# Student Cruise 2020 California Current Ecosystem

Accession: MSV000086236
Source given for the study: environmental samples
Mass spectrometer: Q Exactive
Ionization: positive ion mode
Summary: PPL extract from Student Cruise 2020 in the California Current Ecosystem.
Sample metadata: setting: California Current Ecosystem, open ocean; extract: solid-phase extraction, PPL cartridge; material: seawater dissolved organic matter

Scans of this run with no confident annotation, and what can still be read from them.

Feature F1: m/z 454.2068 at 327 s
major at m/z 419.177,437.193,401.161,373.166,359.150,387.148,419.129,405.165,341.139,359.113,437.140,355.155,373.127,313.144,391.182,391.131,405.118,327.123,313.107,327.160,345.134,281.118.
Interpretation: Tentative composition C22H32NO9+. Another ion of the same compound would help confirm this.

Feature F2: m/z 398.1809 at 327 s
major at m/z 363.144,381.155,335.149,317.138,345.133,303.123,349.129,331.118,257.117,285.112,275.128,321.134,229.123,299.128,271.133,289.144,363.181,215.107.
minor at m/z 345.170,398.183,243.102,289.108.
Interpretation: C19H28NO8+; most likely C19H24O8 as [M+NH4]+. No structure assigned.
Fragment ions: 398.183 precursor; 381.155 C19H25O8+ (loss of NH3); 349.129 C18H21O7+ (loss of CH7NO); 335.149 C18H23O6+ (loss of CH5NO2); 331.118 C18H19O6+ (loss of CH9NO2); 321.134 C17H21O6+ (loss of C2H7NO2); 317.138 C18H21O5+ (loss of CH7NO3); 303.123 C17H19O5+ (loss of C2H9NO3); 299.128 C18H19O4+ (loss of CH9NO4); 289.144 C17H21O4+ (loss of C2H7NO4); 289.108 C16H17O5+ (loss of C3H11NO3); 285.112 C17H17O4+ (loss of C2H11NO4); 275.128 C16H19O4+ (loss of C3H9NO4); 271.133 C17H19O3+ (loss of C2H9NO5); 257.117 C16H17O3+ (loss of C3H11NO5); 229.123 C15H17O2+ (loss of C4H11NO6); 215.107 C14H15O2+ (loss of C5H13NO6)

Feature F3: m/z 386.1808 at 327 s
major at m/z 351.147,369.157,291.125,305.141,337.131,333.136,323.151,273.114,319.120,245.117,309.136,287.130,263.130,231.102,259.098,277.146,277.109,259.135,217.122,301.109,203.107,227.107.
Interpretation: C18H28NO8+; most likely C18H24O8 as [M+NH4]+. No structure assigned.
Fragment ions: 333.136 C18H21O6+ (loss of 2 H2O + NH3); 323.151 C17H23O6+ (loss of CH5NO2); 309.136 C16H21O6+ (loss of C2H7NO2); 305.141 C17H21O5+ (loss of CH7NO3); 291.125 C16H19O5+ (loss of C2H9NO3); 273.114 C16H17O4+ (loss of C2H11NO4); 259.135 C16H19O3+ (loss of C2H9NO5); 259.098 C15H15O4+ (loss of C3H13NO4); 245.117 C15H17O3+ (loss of C3H11NO5); 227.107 C15H15O2+ (loss of C3H13NO6); 203.107 C13H15O2+ (loss of C5H13NO6)

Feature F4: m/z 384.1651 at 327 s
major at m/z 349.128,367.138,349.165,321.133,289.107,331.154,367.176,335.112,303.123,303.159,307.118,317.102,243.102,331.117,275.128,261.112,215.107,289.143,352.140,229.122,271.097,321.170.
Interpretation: Composition C18H26NO8+; not identified further.

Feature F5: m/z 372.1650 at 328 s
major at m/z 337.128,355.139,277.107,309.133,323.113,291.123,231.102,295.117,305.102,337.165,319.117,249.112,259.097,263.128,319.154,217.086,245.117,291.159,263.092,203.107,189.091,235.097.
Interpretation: C17H26NO8+; most likely C17H22O8 as [M+NH4]+. No structure assigned.
Fragment ions: 355.139 C17H23O8+ (loss of NH3); 323.113 C16H19O7+ (loss of CH7NO); 309.133 C16H21O6+ (loss of CH5NO2); 305.102 C16H17O6+ (loss of CH9NO2); 291.123 C16H19O5+ (loss of CH7NO3); 277.107 C15H17O5+ (loss of C2H9NO3); 263.128 C15H19O4+ (loss of C2H7NO4); 263.092 C14H15O5+ (loss of C3H11NO3); 259.097 C15H15O4+ (loss of C2H11NO4); 245.117 C15H17O3+ (loss of C2H9NO5); 235.097 C13H15O4+ (loss of C4H11NO4); 231.102 C14H15O3+ (loss of C3H11NO5); 203.107 C13H15O2+ (loss of C4H11NO6); 189.091 C12H13O2+ (loss of C5H13NO6)

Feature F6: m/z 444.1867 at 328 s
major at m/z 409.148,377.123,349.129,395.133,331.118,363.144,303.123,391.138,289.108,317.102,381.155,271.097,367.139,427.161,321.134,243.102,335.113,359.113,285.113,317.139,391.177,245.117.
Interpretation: C20H30NO10+; most likely C20H26O10 as [M+NH4]+. No structure assigned.
Fragment ions: 427.161 C20H27O10+ (loss of NH3); 381.155 C19H25O8+ (loss of CH5NO2); 377.123 C19H21O8+ (loss of CH9NO2); 367.139 C18H23O8+ (loss of C2H7NO2); 363.144 C19H23O7+ (loss of CH7NO3); 359.113 C19H19O7+ (loss of CH11NO3); 349.129 C18H21O7+ (loss of C2H9NO3); 335.113 C17H19O7+ (loss of C3H11NO3); 331.118 C18H19O6+ (loss of C2H11NO4); 321.134 C17H21O6+ (loss of C3H9NO4); 317.139 C18H21O5+ (loss of C2H9NO5); 317.102 C17H17O6+ (loss of C3H13NO4); 303.123 C17H19O5+ (loss of C3H11NO5); 285.113 C17H17O4+ (loss of C3H13NO6); 245.117 C15H17O3+ (loss of C5H13NO7); 243.102 C15H15O3+

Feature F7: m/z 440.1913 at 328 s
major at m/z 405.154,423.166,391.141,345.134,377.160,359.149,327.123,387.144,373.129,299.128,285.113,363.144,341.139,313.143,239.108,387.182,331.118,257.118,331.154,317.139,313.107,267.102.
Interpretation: C21H30NO9+; most likely C21H26O9 as [M+NH4]+. No structure assigned.
Fragment ions: 423.166 C21H27O9+ (loss of NH3); 391.141 C20H23O8+ (loss of CH7NO); 377.160 C20H25O7+ (loss of CH5NO2); 373.129 C20H21O7+ (loss of CH9NO2); 363.144 C19H23O7+ (loss of C2H7NO2); 359.149 C20H23O6+ (loss of CH7NO3); 345.134 C19H21O6+ (loss of C2H9NO3); 341.139 C20H21O5+ (loss of CH9NO4); 331.154 C19H23O5+ (loss of C2H7NO4); 331.118 C18H19O6+ (loss of C3H11NO3); 327.123 C19H19O5+ (loss of C2H11NO4); 317.139 C18H21O5+ (loss of C3H9NO4); 313.143 C19H21O4+ (loss of C2H9NO5); 299.128 C18H19O4+ (loss of C3H11NO5); 257.118 C16H17O3+ (loss of C5H13NO6); 239.108 C16H15O2+

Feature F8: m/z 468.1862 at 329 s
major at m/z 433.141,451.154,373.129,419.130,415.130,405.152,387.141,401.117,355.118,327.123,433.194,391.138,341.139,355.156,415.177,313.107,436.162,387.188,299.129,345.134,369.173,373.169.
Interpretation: Tentative composition C22H30NO10+.

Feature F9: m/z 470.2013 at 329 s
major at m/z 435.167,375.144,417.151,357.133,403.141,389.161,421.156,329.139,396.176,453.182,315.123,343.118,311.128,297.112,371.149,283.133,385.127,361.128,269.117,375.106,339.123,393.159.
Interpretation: C22H32NO10+; most likely C22H28O10 as [M+NH4]+. No structure assigned.

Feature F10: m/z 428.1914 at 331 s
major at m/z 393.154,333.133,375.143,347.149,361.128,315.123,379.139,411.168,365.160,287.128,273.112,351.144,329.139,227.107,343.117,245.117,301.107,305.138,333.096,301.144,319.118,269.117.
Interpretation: C20H30NO9+; most likely C20H26O9 as [M+NH4]+. No structure assigned.
Fragment ions: 379.139 C19H23O8+ (loss of CH7NO); 365.160 C19H25O7+ (loss of CH5NO2); 361.128 C19H21O7+ (loss of CH9NO2); 347.149 C19H23O6+ (loss of CH7NO3); 333.133 C18H21O6+ (loss of C2H9NO3); 329.139 C19H21O5+ (loss of CH9NO4); 319.118 C17H19O6+ (loss of C3H11NO3); 305.138 C17H21O5+ (loss of C3H9NO4); 301.144 C18H21O4+ (loss of C2H9NO5); 287.128 C17H19O4+ (loss of C3H11NO5); 269.117 C17H17O3+ (loss of C3H13NO6); 245.117 C15H17O3+ (loss of C5H13NO6); 227.107 C15H15O2+

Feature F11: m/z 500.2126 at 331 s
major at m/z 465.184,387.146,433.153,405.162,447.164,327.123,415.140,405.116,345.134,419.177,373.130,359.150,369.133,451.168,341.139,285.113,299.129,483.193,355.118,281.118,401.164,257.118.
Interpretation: Tentative composition C23H34NO11+.

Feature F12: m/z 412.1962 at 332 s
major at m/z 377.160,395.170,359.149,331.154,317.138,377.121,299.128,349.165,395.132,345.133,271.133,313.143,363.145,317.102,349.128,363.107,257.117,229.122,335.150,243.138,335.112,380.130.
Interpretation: C20H30NO8+; most likely C20H26O8 as [M+NH4]+. No structure assigned.

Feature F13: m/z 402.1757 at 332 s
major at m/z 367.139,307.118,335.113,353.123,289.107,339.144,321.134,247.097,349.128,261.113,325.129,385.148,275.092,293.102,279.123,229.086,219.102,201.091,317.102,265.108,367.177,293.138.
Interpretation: C18H28NO9+; most likely C18H24O9 as [M+NH4]+. No structure assigned.
Fragment ions: 353.123 C17H21O8+ (loss of CH7NO); 339.144 C17H23O7+ (loss of CH5NO2); 335.113 C17H19O7+ (loss of CH9NO2); 325.129 C16H21O7+ (loss of C2H7NO2); 321.134 C17H21O6+ (loss of CH7NO3); 307.118 C16H19O6+ (loss of C2H9NO3); 293.102 C15H17O6+ (loss of C3H11NO3); 289.107 C16H17O5+ (loss of C2H11NO4); 279.123 C15H19O5+ (loss of C3H9NO4); 275.092 C15H15O5+ (loss of C3H13NO4); 265.108 C14H17O5+ (loss of C4H11NO4); 261.113 C15H17O4+ (loss of C3H11NO5); 219.102 C13H15O3+ (loss of C5H13NO6); 201.091 C13H13O2+

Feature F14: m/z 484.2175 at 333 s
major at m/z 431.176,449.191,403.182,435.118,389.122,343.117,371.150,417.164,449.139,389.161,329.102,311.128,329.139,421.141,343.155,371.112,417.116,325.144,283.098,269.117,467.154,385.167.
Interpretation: Composition C23H34NO10+; not identified further.

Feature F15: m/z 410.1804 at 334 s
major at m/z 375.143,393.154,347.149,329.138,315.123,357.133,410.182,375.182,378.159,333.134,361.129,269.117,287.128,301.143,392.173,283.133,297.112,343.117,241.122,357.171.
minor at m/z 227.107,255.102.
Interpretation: C20H28NO8+; most likely C20H24O8 as [M+NH4]+. No structure assigned.

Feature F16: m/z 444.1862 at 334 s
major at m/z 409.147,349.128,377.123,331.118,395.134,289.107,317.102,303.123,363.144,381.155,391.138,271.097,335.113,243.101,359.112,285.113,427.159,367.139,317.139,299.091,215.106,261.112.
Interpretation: C20H30NO10+; most likely C20H26O10 as [M+NH4]+. No structure assigned.
Fragment ions: 395.134 C19H23O9+ (loss of CH7NO); 381.155 C19H25O8+ (loss of CH5NO2); 367.139 C18H23O8+ (loss of C2H7NO2); 363.144 C19H23O7+ (loss of CH7NO3); 349.128 C18H21O7+ (loss of C2H9NO3); 335.113 C17H19O7+ (loss of C3H11NO3); 331.118 C18H19O6+ (loss of C2H11NO4); 317.139 C18H21O5+ (loss of C2H9NO5); 317.102 C17H17O6+ (loss of C3H13NO4); 303.123 C17H19O5+ (loss of C3H11NO5); 299.091 C17H15O5+ (loss of C3H15NO5); 285.113 C17H17O4+ (loss of C3H13NO6); 261.112 C15H17O4+ (loss of C5H13NO6); 215.106 C14H15O2+

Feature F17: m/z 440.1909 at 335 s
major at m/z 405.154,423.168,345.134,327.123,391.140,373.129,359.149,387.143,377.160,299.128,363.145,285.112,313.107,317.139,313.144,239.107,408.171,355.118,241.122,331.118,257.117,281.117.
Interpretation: C21H30NO9+; most likely C21H26O9 as [M+NH4]+. No structure assigned.
Fragment ions: 423.168 C21H27O9+ (loss of NH3); 391.140 C20H23O8+ (loss of CH7NO); 377.160 C20H25O7+ (loss of CH5NO2); 373.129 C20H21O7+ (loss of CH9NO2); 363.145 C19H23O7+ (loss of C2H7NO2); 355.118 C20H19O6+ (loss of CH11NO3); 345.134 C19H21O6+ (loss of C2H9NO3); 331.118 C18H19O6+ (loss of C3H11NO3); 327.123 C19H19O5+ (loss of C2H11NO4); 317.139 C18H21O5+ (loss of C3H9NO4); 313.144 C19H21O4+ (loss of C2H9NO5); 299.128 C18H19O4+ (loss of C3H11NO5); 281.117 C18H17O3+ (loss of C3H13NO6); 241.122 C16H17O2+ (loss of C5H13NO7); 239.107 C16H15O2+

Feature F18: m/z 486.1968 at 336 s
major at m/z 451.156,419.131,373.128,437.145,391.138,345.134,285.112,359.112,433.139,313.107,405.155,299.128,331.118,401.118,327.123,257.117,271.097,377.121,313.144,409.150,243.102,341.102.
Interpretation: C22H32NO11+; most likely C22H28O11 as [M+NH4]+. No structure assigned.

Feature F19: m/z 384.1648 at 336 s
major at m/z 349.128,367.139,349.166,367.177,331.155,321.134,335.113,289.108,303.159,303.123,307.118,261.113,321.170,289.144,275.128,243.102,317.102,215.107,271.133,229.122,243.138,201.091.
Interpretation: Composition C18H26NO8+; not identified further.
Fragment ions: 367.139 C18H23O8+ (loss of NH3); 335.113 C17H19O7+ (loss of CH7NO); 321.134 C17H21O6+ (loss of CH5NO2); 307.118 C16H19O6+ (loss of C2H7NO2); 303.123 C17H19O5+ (loss of CH7NO3); 289.144 C17H21O4+ (loss of CH5NO4); 289.108 C16H17O5+ (loss of C2H9NO3); 275.128 C16H19O4+ (loss of C2H7NO4); 271.133 C17H19O3+ (loss of CH7NO5); 261.113 C15H17O4+ (loss of C3H9NO4); 243.138 C16H19O2+ (loss of C2H7NO6); 243.102 C15H15O3+ (loss of C3H11NO5); 215.107 C14H15O2+ (loss of C4H11NO6); 201.091 C13H13O2+ (loss of C5H13NO6)

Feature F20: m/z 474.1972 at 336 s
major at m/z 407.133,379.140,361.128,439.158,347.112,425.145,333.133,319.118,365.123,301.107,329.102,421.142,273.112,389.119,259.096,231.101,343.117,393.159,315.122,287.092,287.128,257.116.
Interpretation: C21H32NO11+; most likely C21H28O11 as [M+NH4]+. No structure assigned.

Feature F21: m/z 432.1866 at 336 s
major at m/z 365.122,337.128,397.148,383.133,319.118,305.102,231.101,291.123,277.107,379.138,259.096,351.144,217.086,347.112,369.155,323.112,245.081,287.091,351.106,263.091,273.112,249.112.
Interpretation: Composition C19H30NO10+; not identified further. This scan alone may not settle the call.

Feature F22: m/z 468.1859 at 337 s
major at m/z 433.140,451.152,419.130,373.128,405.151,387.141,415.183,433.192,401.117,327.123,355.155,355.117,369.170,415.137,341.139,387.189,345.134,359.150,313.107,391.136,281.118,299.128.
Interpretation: Tentative composition C22H30NO10+.
